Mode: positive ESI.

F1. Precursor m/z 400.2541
87.045 15 C4H7O2+
89.060 100 C4H9O2+
101.060 40 C5H9O2+
103.040 16 C4H7O3+
103.076 62 C5H11O2+
123.093 26
133.086 73
147.102 25 C7H15O3+
149.071 29
167.120 11
177.115 20
211.147 12 C16H19+
327.201 25 C14H31O8+ (C3H7NO lost)
341.218 21 C15H33O8+ (C2H5NO lost)
Ion C17H38NO9+, likely [M+NH4]+ of C17H34O9; structure open. This scan alone may not settle the call. (p = 0.77). RT = 2.3 min

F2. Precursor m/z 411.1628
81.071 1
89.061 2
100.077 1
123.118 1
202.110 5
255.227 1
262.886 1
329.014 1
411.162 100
Composition C18H28NaO9+; not identified further. Another ion of the same compound would help confirm this. RT = 2.3 min

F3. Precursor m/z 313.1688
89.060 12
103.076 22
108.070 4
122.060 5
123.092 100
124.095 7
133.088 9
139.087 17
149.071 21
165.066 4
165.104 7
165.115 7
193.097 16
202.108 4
Fragments with one fitting formula: 89.060 C4H9O2+. Ranked ion formulas (unconfirmed): C14H25N4O2S+, score 0.10. RT = 2.3 min

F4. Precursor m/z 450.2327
83.050 6 C5H7O+
111.044 12 C6H7O2+
127.077 3
129.056 4
155.070 100
156.076 11
173.081 23
217.107 18 C10H17O5+
261.138 5
301.059 27
319.070 8
389.181 12 C18H29O9+ (C2H7NO lost)
433.207 76 C20H33O10+ (NH3 lost)
434.210 26
Likely 1,4,7,14,17,20-hexaoxacyclohexacosane-8,13,21,26-tetrone, O=C1CCCCC(=O)OCCOCCOC(=O)CCCCC(=O)OCCOCCO1 (C20H32O10, [M+NH4]+). Likely class: Carboxylic acids and derivatives. (p = 0.73). RT = 2.4 min.
Possible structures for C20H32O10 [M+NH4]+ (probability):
1,4,7,14,17,20-hexaoxacyclohexacosane-8,13,21,26-tetrone, O=C1CCCCC(=O)OCCOCCOC(=O)CCCCC(=O)OCCOCCO1, p=0.73
not listed, p=0.27

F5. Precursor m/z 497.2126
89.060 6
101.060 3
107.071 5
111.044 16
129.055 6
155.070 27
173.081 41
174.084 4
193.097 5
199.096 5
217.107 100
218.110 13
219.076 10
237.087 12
Reads as magnesium adduct ion (MgC17H37N4O9S+). This scan alone may not settle the call. (p = 0.73). RT = 2.4 min

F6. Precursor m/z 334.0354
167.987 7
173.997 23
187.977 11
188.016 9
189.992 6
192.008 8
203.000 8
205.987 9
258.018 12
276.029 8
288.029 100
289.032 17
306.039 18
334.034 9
Reads as iron adduct ion (FeC11H18O8+). (p = 0.80). RT = 2.4 min

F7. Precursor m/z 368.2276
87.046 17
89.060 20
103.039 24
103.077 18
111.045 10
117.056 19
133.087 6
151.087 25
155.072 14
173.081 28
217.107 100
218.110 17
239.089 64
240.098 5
Fragments with one fitting formula: 103.077 C5H11O2+, 89.060 C4H9O2+, 87.046 C4H7O2+. RT = 2.4 min

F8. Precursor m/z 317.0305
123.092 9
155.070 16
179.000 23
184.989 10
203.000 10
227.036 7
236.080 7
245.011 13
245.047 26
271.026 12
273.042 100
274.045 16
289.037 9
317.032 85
Losses from the precursor: CO2 to 273.042, CH2O2 to 271.026, C5H8O4 to 184.989. Ranked ion formulas (unconfirmed): C12H13O8S+, score 0.11. RT = 2.4 min

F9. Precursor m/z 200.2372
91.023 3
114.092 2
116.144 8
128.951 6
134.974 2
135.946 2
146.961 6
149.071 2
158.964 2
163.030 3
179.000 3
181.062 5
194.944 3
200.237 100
Tentative composition C13H30N+. RT = 2.3 min

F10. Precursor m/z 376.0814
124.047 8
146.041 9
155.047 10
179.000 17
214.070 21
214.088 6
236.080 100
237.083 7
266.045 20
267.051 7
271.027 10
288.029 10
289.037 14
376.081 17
Ranked ion formulas (unconfirmed): C13H18N3O8S+, score 0.35. RT = 2.4 min

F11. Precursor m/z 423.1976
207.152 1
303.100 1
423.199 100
Composition C17H36KO9+; not identified further. Another ion of the same compound would help confirm this. RT = 2.4 min

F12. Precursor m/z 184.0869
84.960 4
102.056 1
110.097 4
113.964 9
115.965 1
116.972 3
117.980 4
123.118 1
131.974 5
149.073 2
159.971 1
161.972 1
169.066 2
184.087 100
Likely inorganic or metal-containing ion. (p = 0.80). RT = 2.3 min

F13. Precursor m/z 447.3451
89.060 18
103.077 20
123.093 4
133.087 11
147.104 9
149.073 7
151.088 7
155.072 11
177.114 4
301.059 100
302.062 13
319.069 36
Fragments with one fitting formula: 103.077 C5H11O2+, 89.060 C4H9O2+. RT = 2.4 min

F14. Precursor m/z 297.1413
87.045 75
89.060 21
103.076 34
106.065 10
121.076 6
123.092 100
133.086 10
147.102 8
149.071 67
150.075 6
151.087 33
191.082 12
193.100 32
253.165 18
Fragments with one fitting formula: 89.060 C4H9O2+, 87.045 C4H7O2+. RT = 2.3 min

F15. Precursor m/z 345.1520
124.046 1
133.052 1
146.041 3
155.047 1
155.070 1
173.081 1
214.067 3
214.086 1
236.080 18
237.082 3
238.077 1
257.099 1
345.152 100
Tentative composition C14H26NaO8+. This scan alone may not settle the call. RT = 2.4 min

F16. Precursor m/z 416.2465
87.045 12 C4H7O2+
89.060 100 C4H9O2+
103.039 21 C4H7O3+
103.076 40 C5H11O2+
117.055 20 C5H9O3+
133.086 71
134.089 6
147.102 13 C7H15O3+
155.070 5
161.081 8 C7H13O4+
177.112 21 C8H17O4+
205.107 11 C9H17O5+
371.227 17 C16H35O9+ (CH3NO lost)
399.221 10 C17H35O10+ (NH3 lost)
Tentatively COC(=O)COCCOCCOCCOCCOCCOCCOCCO or a related isomer (C17H34O10, [M+NH4]+). (p = 0.50). RT = 2.4 min

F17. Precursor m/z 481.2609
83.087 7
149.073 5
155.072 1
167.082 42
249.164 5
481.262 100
Composition C20H42NaO11+; not identified further. Another ion of the same compound would help confirm this. RT = 2.4 min

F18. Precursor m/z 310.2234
89.060 34 C4H9O2+
99.044 21 C5H7O2+
102.093 17 C5H12NO+
103.076 18 C5H11O2+
117.056 14 C5H9O3+
123.117 14 C9H15+
133.086 30
135.093 14
149.071 13
202.110 15
239.149 39 C10H23O6+ (C4H9N lost)
265.166 100 C12H25O6+ (C2H7N lost)
266.169 21
267.145 14
Tentative composition C14H32NO6+. Another ion of the same compound would help confirm this. (p = 0.66). RT = 2.3 min

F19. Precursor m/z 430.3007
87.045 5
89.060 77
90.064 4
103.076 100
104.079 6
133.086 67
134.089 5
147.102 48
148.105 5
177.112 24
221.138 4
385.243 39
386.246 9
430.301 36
Losses from the precursor: C2H7N to 385.243. Fragments with one fitting formula: 89.060 C4H9O2+. RT = 2.4 min

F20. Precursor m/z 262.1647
81.071 16 C6H9+
83.050 17 C5H7O+
102.093 34 C5H12NO+
111.046 36 C6H7O2+
123.117 29 C9H15+
129.056 17 C6H9O3+
143.096 7
145.051 12 C6H9O4+
155.070 100
156.074 41
173.081 60
193.141 20
202.108 26 C9H16NO4+ (C3H8O lost)
217.107 70 C10H17O5+ (C2H7N lost)
Ion C12H24NO5+, likely [M+H]+ of C12H23NO5; structure open. This scan alone may not settle the call. (p = 0.81). RT = 2.4 min

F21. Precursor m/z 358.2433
89.060 78 C4H9O2+
90.064 5
103.076 100 C5H11O2+ (piece *CCOCCOC)
104.079 7
133.086 54
134.090 4
147.101 40 C7H15O3+ (piece *CCOCCOCCOC)
167.118 6
177.112 14 C8H17O4+
341.217 32 C15H33O8+ (NH3 lost)
342.220 7
Likely COCCOCCOCCOCCOCCOCCOCCO (C15H32O8, [M+NH4]+). Likely class: Organooxygen compounds. (p = 0.76). RT = 2.2 min.
Possible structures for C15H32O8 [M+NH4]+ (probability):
COCCOCCOCCOCCOCCOCCOCCO, p=0.76
not listed, p=0.24

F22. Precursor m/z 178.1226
91.055 15 C7H7+ (C4H9NO lost)
108.082 6 C7H10N+ (C4H6O lost)
116.964 5
119.049 55 C8H7O+ (C3H9N lost)
120.053 5
123.092 5
124.047 8
133.053 4
134.974 6
146.043 6
149.073 8
161.071 10
174.987 4
178.123 100 C11H16NO+ (precursor)
Ion C11H16NO+, likely [M+H]+ of C11H15NO; structure open. (p = 0.85). RT = 2.4 min

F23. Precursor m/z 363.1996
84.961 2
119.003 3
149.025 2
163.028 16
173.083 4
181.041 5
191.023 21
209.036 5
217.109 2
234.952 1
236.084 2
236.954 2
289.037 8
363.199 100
Composition C15H32NaO8+; not identified further. Another ion of the same compound would help confirm this. RT = 2.4 min

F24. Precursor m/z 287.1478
90.978 3 C3NaO2+
114.092 7 C6H12NO+
123.118 2
140.072 3 C7H10NO2+
158.118 16 C8H16NO2+
202.110 4
214.059 62 C9H9N3NaO2+ (C4H11N lost)
215.062 6
263.910 2
270.127 2
287.148 100 C13H20N4NaO2+ (precursor)
Tentative composition C13H20N4NaO2+. Another ion of the same compound would help confirm this. (p = 0.76). RT = 2.3 min

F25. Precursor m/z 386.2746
87.045 6 C4H7O2+
89.060 72 C4H9O2+
103.039 8 C4H7O3+
103.076 100 C5H11O2+
104.079 6
133.086 64
134.089 5
147.101 59 C7H15O3+
177.112 22 C8H17O4+
253.164 5 C11H25O6+
297.190 4 C13H29O7+ (C4H11NO lost)
341.217 73 C15H33O8+ (C2H7N lost)
342.220 14
386.275 41 C17H40NO8+ (precursor)
Tentative composition C17H40NO8+. (p = 0.59). RT = 2.3 min

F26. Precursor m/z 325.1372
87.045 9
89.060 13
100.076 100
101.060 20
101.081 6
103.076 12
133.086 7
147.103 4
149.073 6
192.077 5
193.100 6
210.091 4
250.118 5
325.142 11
Fragments with one fitting formula: 89.060 C4H9O2+, 87.045 C4H7O2+. RT = 2.3 min

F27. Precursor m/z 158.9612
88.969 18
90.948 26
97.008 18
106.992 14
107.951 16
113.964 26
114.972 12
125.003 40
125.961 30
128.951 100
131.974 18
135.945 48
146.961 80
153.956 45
Likely inorganic or metal-containing ion. (p = 0.80). RT = 2.3 min

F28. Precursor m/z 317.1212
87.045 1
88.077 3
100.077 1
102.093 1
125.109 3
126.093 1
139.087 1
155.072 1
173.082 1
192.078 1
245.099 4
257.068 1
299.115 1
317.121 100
Tentative composition C12H22NaO8+. This scan alone may not settle the call. RT = 2.3 min

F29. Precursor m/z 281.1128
89.060 28 C4H9O2+
107.071 30 C4H11O3+
147.055 5 C8H7N2O+
149.071 6 C8H9N2O+
175.050 23 C9H7N2O2+
176.054 3
193.061 4 C9H9N2O3+ (C4H8O2 lost)
193.097 36 C10H13N2O2+ (C3H4O3 lost)
194.101 5
219.076 100 C11H11N2O3+ (C2H6O2 lost)
220.080 15
237.087 52 C11H13N2O4+ (C2H4O lost)
238.090 8
239.089 6
Tentative composition C13H17N2O5+. Another ion of the same compound would help confirm this. (p = 0.53). RT = 2.4 min

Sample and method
Sample origin: Homo sapiens
Acquired on: Q Exactive
Study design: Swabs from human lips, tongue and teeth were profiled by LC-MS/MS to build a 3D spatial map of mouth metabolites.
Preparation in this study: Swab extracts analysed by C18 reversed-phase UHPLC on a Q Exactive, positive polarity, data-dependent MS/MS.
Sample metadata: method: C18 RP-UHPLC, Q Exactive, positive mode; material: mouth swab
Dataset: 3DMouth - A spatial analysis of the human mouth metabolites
